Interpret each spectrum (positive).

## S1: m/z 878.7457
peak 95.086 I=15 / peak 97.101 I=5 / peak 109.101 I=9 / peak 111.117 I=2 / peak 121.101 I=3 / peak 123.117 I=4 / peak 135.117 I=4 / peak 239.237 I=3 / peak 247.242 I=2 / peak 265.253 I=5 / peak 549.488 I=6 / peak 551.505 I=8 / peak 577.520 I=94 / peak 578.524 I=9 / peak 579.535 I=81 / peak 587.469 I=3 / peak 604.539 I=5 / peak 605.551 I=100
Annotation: By mass alone: 109.101 C8H13+, 97.101 C7H13+, 95.086 C7H11+. The spectrum may be mixed. RT = 13.3 min CE 35.

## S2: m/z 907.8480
peak 95.086 I=49 (C7H11+) / peak 109.101 I=28 (C8H13+) / peak 135.117 I=22 / peak 277.217 I=28 (C18H29O2+) / peak 574.493 I=35 / peak 576.508 I=41 / peak 577.520 I=51 (C37H69O4+) / peak 578.523 I=100 / peak 589.484 I=31 / peak 590.487 I=52 / peak 600.508 I=24 / peak 604.539 I=24 / peak 605.544 I=35 (C34H73N2O6+) / peak 606.552 I=50 / peak 607.558 I=64 / peak 608.561 I=46 (C38H74NO4+) / peak 615.499 I=37 / peak 616.503 I=67
Annotation: Ion formula C56H111N2O6+; adduct and structure open. Another ion of the same compound would help confirm this. Confidence 0.94. The spectrum may be mixed. RT = 13.3 min CE 35.

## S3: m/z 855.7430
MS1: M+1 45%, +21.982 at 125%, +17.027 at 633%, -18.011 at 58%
peak 95.086 I=11 (C7H11+) / peak 109.101 I=5 (C8H13+) / peak 133.101 I=4 (C10H13+) / peak 261.222 I=5 (C18H29O+) / peak 313.276 I=5 / peak 523.474 I=7 (C33H63O4+) / peak 524.478 I=14 / peak 525.470 I=4 / peak 547.475 I=4 (C35H63O4+) / peak 548.478 I=8 (C35H64O4+•) / peak 552.509 I=4 / peak 564.473 I=9 (C35H64O5+•) / peak 573.491 I=5 (C37H65O4+) / peak 576.510 I=4 (C37H68O4+•) / peak 577.522 I=8 / peak 599.506 I=18 (C39H67O4+) / peak 767.582 I=4 / peak 855.745 I=100 (precursor)
Annotation: Best ion formula, uncertain: C55H99O6+. RT = 13.3 min CE 35.

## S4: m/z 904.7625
peak 93.070 I=2 / peak 95.086 I=9 (C7H11+) / peak 97.101 I=4 / peak 109.101 I=5 (C8H13+) / peak 121.101 I=5 / peak 123.117 I=2 / peak 135.117 I=4 / peak 265.253 I=6 (C18H33O+) / peak 575.505 I=2 / peak 577.521 I=19 (C37H69O4+) / peak 603.537 I=47 (C39H71O4+) / peak 605.552 I=100 (C39H73O4+) / peak 631.568 I=16 (C41H75O4+)
Annotation: Best ion formula, uncertain: C55H102NO8+. The spectrum may be mixed. RT = 13.3 min CE 35.

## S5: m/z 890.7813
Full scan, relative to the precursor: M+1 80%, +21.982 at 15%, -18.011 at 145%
peak 95.086 I=30 (C7H11+) / peak 121.101 I=20 / peak 135.117 I=16 / peak 149.133 I=17 (C11H17+) / peak 243.211 I=13 (C18H27+) / peak 261.222 I=39 (C18H29O+) / peak 339.290 I=13 (C21H39O3+) / peak 573.489 I=86 (C37H65O4+) / peak 575.505 I=46 (C37H67O4+) / peak 577.520 I=100 (C37H69O4+) / peak 591.497 I=36 (C37H67O5+) / peak 591.536 I=34 (C38H71O4+) / peak 599.505 I=55 / peak 601.519 I=20 (C39H69O4+) / peak 603.537 I=35 (C39H71O4+) / peak 617.515 I=53 (C39H69O5+) / peak 837.731 I=16 (C55H97O5+ (2 H2O + NH3 lost)) / peak 855.744 I=59 (C55H99O6+ (H2O + NH3 lost))
Annotation: C55H104NO7+; most likely C55H100O7 as [M+NH4]+. No structure assigned. Confidence 0.93. RT = 13.3 min CE 35.

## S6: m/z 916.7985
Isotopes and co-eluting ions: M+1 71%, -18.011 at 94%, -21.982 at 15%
peak 93.070 I=12 (C7H9+) / peak 95.085 I=21 (C7H11+) / peak 107.086 I=12 (C8H11+) / peak 109.101 I=12 (C8H13+) / peak 121.101 I=16 / peak 135.117 I=14 / peak 149.133 I=9 (C11H17+) / peak 261.222 I=25 (C18H29O+) / peak 277.217 I=12 (C18H29O2+) / peak 339.291 I=11 (C21H39O3+) / peak 599.505 I=85 (C39H67O4+) / peak 601.521 I=23 (C39H69O4+) / peak 603.536 I=100 (C39H71O4+) / peak 615.499 I=16 (C39H67O5+) / peak 617.514 I=50 (C39H69O5+) / peak 617.555 I=43 / peak 863.752 I=11 (C57H99O5+ (2 H2O + NH3 lost)) / peak 881.760 I=50 (C57H101O6+ (H2O + NH3 lost))
Annotation: Best ion formula, uncertain: C57H106NO7+. RT = 13.3 min CE 35.

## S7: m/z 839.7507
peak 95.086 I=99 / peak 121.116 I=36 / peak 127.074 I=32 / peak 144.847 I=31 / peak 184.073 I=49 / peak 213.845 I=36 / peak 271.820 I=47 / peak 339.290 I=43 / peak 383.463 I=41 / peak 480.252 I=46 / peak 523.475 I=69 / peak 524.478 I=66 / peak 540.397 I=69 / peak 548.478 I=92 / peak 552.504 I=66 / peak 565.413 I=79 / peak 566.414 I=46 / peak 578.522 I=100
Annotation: By mass alone: 95.086 C7H11+. RT = 13.3 min CE 35.

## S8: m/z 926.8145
peak 95.086 I=52 (C7H11+) / peak 109.101 I=44 (C8H13+) / peak 121.101 I=25 / peak 135.117 I=31 / peak 289.180 I=38 (C18H25O3+) / peak 339.290 I=27 (C21H39O3+) / peak 493.389 I=30 / peak 577.519 I=62 / peak 578.522 I=49 / peak 579.529 I=72 / peak 599.503 I=29 (C37H68NaO4+) / peak 601.520 I=40 (C39H69O4+) / peak 603.536 I=35 (C39H71O4+) / peak 615.499 I=28 (C37H68NaO5+) / peak 617.509 I=34 / peak 627.464 I=57 / peak 627.536 I=100 / peak 629.551 I=64
Annotation: Ion formula C57H109NNaO6+; adduct and structure open. Another ion of the same compound would help confirm this. Confidence 0.95. RT = 13.3 min CE 35.

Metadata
Organism: Homo sapiens
Acquired on: Obitrap ID-X Tribrid
This injection: decomposition stage: Fresh; method: reversed-phase C18, positive ESI, lipidomics; clinical group: deceased body donor; time: 2-10 days (fresh, pre-placement); material: tibial bone
Title: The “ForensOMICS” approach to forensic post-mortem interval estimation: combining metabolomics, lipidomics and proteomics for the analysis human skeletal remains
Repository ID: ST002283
